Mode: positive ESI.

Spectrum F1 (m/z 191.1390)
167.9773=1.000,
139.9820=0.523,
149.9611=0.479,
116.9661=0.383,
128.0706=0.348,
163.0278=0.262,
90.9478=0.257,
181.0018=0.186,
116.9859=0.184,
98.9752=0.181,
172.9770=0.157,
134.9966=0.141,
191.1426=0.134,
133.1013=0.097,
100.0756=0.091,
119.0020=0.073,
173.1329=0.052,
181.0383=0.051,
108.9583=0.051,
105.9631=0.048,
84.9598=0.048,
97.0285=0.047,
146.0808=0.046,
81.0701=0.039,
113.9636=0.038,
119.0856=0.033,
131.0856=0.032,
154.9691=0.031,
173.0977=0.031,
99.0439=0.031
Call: Best ion formula, uncertain: C8H19N2O3+. The call may need more than this one scan. Some main peaks are unassigned, so the spectrum may be mixed. Retention 1.7 min.

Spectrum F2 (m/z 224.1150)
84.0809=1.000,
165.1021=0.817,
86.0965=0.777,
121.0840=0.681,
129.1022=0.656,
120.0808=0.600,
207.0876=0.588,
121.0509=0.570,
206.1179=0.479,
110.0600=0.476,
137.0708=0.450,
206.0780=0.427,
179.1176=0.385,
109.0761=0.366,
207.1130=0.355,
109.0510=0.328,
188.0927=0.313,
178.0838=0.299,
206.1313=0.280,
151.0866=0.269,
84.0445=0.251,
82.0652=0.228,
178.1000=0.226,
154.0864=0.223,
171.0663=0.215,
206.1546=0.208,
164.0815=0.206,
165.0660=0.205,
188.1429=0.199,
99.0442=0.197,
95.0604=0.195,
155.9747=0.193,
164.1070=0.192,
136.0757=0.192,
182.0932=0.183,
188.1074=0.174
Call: Losses from the precursor: NH3 to 207.0876. Formula candidates: C9H14N5O2+ 0.54. Assuming C9H14N5O2+: assigned ions: 207.0876 C9H11N4O2+, 188.0927 C9H10N5+, 182.0932 C8H12N3O2+, 171.0663 C9H7N4+, 165.0660 C8H9N2O2+, 164.0815 C8H10N3O+, 151.0866 C8H11N2O+, 137.0708 C7H9N2O+, 129.1022 C6H13N2O+, 121.0509 C5H5N4+, 110.0600 C6H8NO+, 109.0761 C6H9N2+, 109.0510 C4H5N4+, 99.0442 C5H7O2+, 95.0604 C5H7N2+, 86.0965 C5H12N+, 84.0809 C5H10N+, 84.0445 C4H6NO+, 82.0652 C5H8N+. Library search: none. Retention 1.4 min.

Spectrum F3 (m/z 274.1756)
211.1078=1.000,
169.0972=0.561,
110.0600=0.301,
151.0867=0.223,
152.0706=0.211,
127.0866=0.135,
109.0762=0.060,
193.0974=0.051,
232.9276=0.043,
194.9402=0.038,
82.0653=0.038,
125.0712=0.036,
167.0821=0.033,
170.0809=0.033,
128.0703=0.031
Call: Best ion formula, uncertain: C12H24N3O4+. Estimated probability 0.65. Retention 1.5 min.
Fragment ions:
- 109.0762 = C6H9N2+
- 110.0600 = C6H8NO+
- 127.0866 = C6H11N2O+
- 169.0972 = C8H13N2O2+
- 193.0974 = C10H13N2O2+ loss of C2H11NO2
- 211.1078 = C10H15N2O3+ loss of C2H9NO
Ranked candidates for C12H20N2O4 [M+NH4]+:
- CCOC1OC(CNC(C)=O)=CCC1NC(C)=O, p=0.11
- other, p=0.89

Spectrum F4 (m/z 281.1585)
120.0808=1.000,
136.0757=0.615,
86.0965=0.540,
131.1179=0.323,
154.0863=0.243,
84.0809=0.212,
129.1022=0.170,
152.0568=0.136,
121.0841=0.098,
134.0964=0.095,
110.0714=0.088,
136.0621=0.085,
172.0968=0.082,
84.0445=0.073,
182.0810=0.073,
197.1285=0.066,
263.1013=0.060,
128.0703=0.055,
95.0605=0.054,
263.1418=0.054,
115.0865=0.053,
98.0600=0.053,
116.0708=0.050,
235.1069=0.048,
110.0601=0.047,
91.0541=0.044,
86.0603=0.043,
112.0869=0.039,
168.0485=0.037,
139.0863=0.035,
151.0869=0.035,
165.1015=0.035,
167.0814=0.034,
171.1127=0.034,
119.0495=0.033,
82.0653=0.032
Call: Fragments with one fitting formula: 115.0865 C5H11N2O+, 95.0605 C5H7N2+, 86.0965 C5H12N+, 84.0809 C5H10N+, 84.0445 C4H6NO+. No confident formula. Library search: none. Retention 1.5 min.

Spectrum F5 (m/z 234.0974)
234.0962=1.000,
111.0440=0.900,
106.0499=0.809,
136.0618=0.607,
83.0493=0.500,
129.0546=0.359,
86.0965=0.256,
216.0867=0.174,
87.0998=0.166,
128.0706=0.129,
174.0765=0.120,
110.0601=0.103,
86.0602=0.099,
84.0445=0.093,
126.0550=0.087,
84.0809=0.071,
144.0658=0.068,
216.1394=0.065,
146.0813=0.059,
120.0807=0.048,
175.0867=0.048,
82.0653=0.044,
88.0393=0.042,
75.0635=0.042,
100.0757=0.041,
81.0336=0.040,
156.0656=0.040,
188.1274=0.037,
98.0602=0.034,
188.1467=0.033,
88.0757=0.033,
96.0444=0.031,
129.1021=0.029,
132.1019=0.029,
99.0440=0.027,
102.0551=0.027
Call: Best ion formula, uncertain: C9H16NO6+. Estimated probability 0.81. Retention 1.5 min.
Fragment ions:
- 81.0336 = C5H5O+
- 82.0653 = C5H8N+
- 83.0493 = C5H7O+
- 84.0445 = C4H6NO+
- 84.0809 = C5H10N+
- 86.0602 = C4H8NO+
- 86.0965 = C5H12N+
- 88.0393 = C3H6NO2+
- 100.0757 = C5H10NO+
- 106.0499 = C3H8NO3+
- 110.0601 = C6H8NO+
- 111.0440 = C6H7O2+
- 120.0807 = C8H10N+
- 126.0550 = C6H8NO2+
- 128.0706 = C6H10NO2+
- 129.0546 = C6H9O3+
- 144.0658 = C6H10NO3+ loss of C3H6O3
- 146.0813 = C6H12NO3+ loss of C3H4O3
- 156.0656 = C7H10NO3+ loss of C2H6O3
- 174.0765 = C7H12NO4+ loss of C2H4O2
- 216.0867 = C9H14NO5+ loss of H2O
- 234.0962 = precursor

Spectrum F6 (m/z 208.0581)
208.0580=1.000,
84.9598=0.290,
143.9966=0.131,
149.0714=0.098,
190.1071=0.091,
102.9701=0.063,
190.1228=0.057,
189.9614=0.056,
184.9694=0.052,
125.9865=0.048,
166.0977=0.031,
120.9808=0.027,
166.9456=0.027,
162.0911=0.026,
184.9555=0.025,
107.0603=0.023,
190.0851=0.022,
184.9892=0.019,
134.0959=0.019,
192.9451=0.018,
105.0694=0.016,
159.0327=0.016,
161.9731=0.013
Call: Composition C8H11NNaO4+; not identified further. Another ion of the same compound would help confirm this. Retention 1.5 min.

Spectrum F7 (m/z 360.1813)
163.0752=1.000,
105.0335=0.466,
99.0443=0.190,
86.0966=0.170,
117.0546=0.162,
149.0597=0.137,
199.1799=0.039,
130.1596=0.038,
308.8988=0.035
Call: Tentatively Di(propylene glycol) dibenzoate, CC(COCC(C)OC(=O)c1ccccc1)OC(=O)c1ccccc1 or a related isomer (C20H22O5, [M+NH4]+). Class: Benzene and substituted derivatives. Estimated probability 0.58. Retention 1.5 min.
Fragment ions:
- 99.0443 = C5H7O2+
- 105.0335 = C7H5O+
- 117.0546 = C5H9O3+
- 149.0597 = C9H9O2+
- 163.0752 = C10H11O2+
Ranked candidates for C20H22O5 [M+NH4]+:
- Di(propylene glycol) dibenzoate, CC(COCC(C)OC(=O)c1ccccc1)OC(=O)c1ccccc1, p=0.14
- 2-(2-benzoyloxypropoxy)propyl benzoate, CC(COC(=O)c1ccccc1)OCC(C)OC(=O)c1ccccc1, p=0.13
- 3-(3-benzoyloxypropoxy)propyl benzoate, O=C(OCCCOCCCOC(=O)c1ccccc1)c1ccccc1, p=0.09
- 2-(1-benzoyloxypropan-2-yloxy)propyl benzoate, CC(COC(=O)c1ccccc1)OC(C)COC(=O)c1ccccc1, p=0.08
- other, p=0.56

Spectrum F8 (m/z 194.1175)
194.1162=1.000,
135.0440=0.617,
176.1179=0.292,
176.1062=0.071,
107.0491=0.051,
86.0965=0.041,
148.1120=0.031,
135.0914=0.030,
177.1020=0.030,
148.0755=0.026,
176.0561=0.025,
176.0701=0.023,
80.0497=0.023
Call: Best ion formula, uncertain: C11H16NO2+. Estimated probability 0.61. Retention 1.5 min.
Fragment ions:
- 86.0965 = C5H12N+
- 107.0491 = C7H7O+ loss of C4H9NO
- 135.0440 = C8H7O2+ loss of C3H9N
- 148.0755 = C9H10NO+ loss of C2H6O
- 148.1120 = C10H14N+ loss of CH2O2
- 176.1062 = C11H14NO+ loss of H2O
- 194.1162 = precursor
Ranked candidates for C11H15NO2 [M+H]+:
- 1,3-Benzodioxolylbutanamine, CCC(N)Cc1ccc2c(c1)OCO2, p=0.07
- CNC(C)Cc1cccc(C(=O)O)c1 (in silico), p=0.03
- other, p=0.90

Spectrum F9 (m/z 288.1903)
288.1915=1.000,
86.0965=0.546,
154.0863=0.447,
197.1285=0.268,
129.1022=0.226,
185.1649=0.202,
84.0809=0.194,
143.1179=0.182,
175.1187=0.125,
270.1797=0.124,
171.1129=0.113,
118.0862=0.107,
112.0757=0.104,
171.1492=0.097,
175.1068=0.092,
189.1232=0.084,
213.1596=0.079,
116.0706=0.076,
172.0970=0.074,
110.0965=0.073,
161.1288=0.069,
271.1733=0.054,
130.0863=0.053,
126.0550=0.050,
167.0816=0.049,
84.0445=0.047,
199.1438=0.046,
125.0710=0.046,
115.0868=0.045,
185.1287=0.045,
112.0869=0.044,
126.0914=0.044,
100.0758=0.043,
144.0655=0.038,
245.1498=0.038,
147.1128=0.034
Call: Best ion formula, uncertain: C13H26N3O4+. Estimated probability 0.57. Retention 1.5 min.
Fragment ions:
- 84.0445 = C4H6NO+
- 84.0809 = C5H10N+
- 86.0965 = C5H12N+
- 100.0758 = C5H10NO+
- 110.0965 = C7H12N+
- 112.0757 = C6H10NO+
- 112.0869 = C5H10N3+
- 115.0868 = C5H11N2O+
- 116.0706 = C5H10NO2+
- 118.0862 = C5H12NO2+
- 125.0710 = C6H9N2O+
- 126.0550 = C6H8NO2+
- 126.0914 = C7H12NO+
- 129.1022 = C6H13N2O+
- 130.0863 = C6H12NO2+
- 143.1179 = C7H15N2O+
- 144.0655 = C6H10NO3+
- 147.1128 = C6H15N2O2+
- 154.0863 = C8H12NO2+
- 161.1288 = C7H17N2O2+
- 171.1129 = C8H15N2O2+
- 171.1492 = C9H19N2O+
- 172.0970 = C8H14NO3+
- 175.1068 = C7H15N2O3+
- 185.1287 = C9H17N2O2+
- 185.1649 = C10H21N2O+
- 189.1232 = C8H17N2O3+ loss of C5H9NO
- 197.1285 = C10H17N2O2+ loss of C3H9NO2
- 199.1438 = C10H19N2O2+ loss of C3H7NO2
- 213.1596 = C11H21N2O2+ loss of C2H5NO2
- 245.1498 = C11H21N2O4+ loss of C2H5N
- 270.1797 = C13H24N3O3+ loss of H2O
- 288.1915 = precursor
Ranked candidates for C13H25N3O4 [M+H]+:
- Gly-Ile-Val, CCC(C)C(NC(=O)CN)C(=O)NC(C(=O)O)C(C)C, p=0.15
- Gly-Leu-Val, CC(C)CC(NC(=O)CN)C(=O)NC(C(=O)O)C(C)C, p=0.06
- Ile-Gly-Val, CCC(C)C(N)C(=O)NCC(=O)NC(C(=O)O)C(C)C, p=0.05
- other, p=0.74

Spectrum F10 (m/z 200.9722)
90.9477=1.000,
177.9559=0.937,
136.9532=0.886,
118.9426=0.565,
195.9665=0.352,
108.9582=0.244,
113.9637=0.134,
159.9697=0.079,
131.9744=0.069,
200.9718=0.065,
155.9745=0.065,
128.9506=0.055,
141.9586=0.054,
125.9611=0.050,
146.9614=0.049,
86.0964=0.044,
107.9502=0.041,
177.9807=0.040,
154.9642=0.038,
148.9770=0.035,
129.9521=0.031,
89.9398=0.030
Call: Likely inorganic or metal-containing ion. Estimated probability 0.80. Retention 1.5 min.

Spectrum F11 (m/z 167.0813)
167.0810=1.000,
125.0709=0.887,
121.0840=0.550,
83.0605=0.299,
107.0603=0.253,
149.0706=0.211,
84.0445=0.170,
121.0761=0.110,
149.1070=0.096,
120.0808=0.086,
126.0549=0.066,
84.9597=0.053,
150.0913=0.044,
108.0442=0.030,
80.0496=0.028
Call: Likely formula C8H10N2O2 ([M+H]+, ion C8H11N2O2+). Estimated probability 0.84. Retention 1.5 min.
Fragment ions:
- 83.0605 = C4H7N2+ loss of C4H4O2
- 84.0445 = C4H6NO+ loss of C4H5NO
- 107.0603 = C6H7N2+ loss of C2H4O2
- 121.0761 = C7H9N2+ loss of CH2O2
- 125.0709 = C6H9N2O+ loss of C2H2O
- 126.0549 = C6H8NO2+ loss of C2H3N
- 149.0706 = C8H9N2O+ loss of H2O
- 167.0810 = precursor

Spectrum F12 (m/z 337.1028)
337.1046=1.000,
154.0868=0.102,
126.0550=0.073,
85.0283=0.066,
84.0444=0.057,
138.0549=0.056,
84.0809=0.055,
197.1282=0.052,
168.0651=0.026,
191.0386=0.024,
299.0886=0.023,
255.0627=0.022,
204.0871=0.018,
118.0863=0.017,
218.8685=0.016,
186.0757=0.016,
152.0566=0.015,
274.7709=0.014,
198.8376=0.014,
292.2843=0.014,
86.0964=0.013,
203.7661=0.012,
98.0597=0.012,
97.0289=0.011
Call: Fragments with one fitting formula: 154.0868 C8H12NO2+, 118.0863 C5H12NO2+, 97.0289 C5H5O2+, 86.0964 C5H12N+, 85.0283 C4H5O2+, 84.0809 C5H10N+, 84.0444 C4H6NO+. Formula candidates: C15H17N2O7+ 0.39. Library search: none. Retention 1.4 min.

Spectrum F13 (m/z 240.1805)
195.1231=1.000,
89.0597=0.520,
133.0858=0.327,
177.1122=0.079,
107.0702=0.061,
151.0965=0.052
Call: [M+NH4]+ of C10H22O5, probably 3,6,9,12-Tetraoxatetradecan-1-ol, CCOCCOCCOCCOCCO. Class: Organooxygen compounds. Estimated probability 0.73. Retention 1.6 min.
Fragment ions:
- 89.0597 = C4H9O2+
- 107.0702 = C4H11O3+ (piece *OCCOCCO)
- 151.0965 = C6H15O4+ (piece *OCCOCCOCCO)
- 177.1122 = C8H17O4+ loss of C2H9NO
- 195.1231 = C8H19O5+ loss of C2H7N
Ranked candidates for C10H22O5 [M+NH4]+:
- 3,6,9,12-Tetraoxatetradecan-1-ol, CCOCCOCCOCCOCCO, p=0.73
- other, p=0.27

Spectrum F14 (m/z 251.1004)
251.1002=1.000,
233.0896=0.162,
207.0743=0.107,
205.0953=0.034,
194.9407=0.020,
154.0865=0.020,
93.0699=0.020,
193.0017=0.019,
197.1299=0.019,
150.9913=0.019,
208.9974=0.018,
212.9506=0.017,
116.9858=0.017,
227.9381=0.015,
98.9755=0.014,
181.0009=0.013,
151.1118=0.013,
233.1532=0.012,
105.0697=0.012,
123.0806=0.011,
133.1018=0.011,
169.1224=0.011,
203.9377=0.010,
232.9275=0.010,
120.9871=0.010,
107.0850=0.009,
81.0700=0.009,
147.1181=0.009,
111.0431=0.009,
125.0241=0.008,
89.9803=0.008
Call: Best ion formula, uncertain: C10H16N2NaO4+. Estimated probability 0.73. Retention 1.7 min.
Fragment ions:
- 81.0700 = C6H9+
- 93.0699 = C7H9+
- 105.0697 = C8H9+
- 107.0850 = C8H11+
- 111.0431 = C6H7O2+
- 123.0806 = C8H11O+
- 125.0241 = C6H5O3+
- 133.1018 = C10H13+
- 154.0865 = C8H12NO2+ loss of C2H4NNaO2
- 205.0953 = C9H14N2NaO2+ loss of CH2O2
- 207.0743 = C8H12N2NaO3+ loss of C2H4O
- 233.0896 = C10H14N2NaO3+ loss of H2O
- 251.1002 = precursor

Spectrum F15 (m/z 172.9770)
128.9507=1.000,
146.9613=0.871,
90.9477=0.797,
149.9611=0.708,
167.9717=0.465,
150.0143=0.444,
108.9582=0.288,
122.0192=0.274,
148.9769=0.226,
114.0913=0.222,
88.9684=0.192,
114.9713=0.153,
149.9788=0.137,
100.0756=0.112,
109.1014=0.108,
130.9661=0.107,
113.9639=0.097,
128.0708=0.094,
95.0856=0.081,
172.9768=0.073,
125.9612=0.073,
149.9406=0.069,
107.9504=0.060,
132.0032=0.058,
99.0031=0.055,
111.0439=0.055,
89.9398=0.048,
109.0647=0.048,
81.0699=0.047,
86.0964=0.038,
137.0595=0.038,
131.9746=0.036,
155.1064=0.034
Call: Likely inorganic or metal-containing ion. A better scan would help confirm this. Estimated probability 0.78. Retention 1.7 min.

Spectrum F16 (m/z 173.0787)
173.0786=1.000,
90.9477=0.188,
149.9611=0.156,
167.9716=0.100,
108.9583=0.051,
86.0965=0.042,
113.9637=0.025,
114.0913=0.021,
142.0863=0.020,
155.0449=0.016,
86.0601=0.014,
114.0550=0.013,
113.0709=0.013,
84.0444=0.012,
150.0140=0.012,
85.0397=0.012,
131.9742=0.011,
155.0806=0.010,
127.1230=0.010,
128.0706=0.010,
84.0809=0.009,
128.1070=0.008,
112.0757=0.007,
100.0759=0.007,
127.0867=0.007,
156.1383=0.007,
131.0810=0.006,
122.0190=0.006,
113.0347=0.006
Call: Fragments with one fitting formula: 114.0550 C5H8NO2+, 113.0709 C5H9N2O+. No confident formula. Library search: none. Retention 1.5 min.
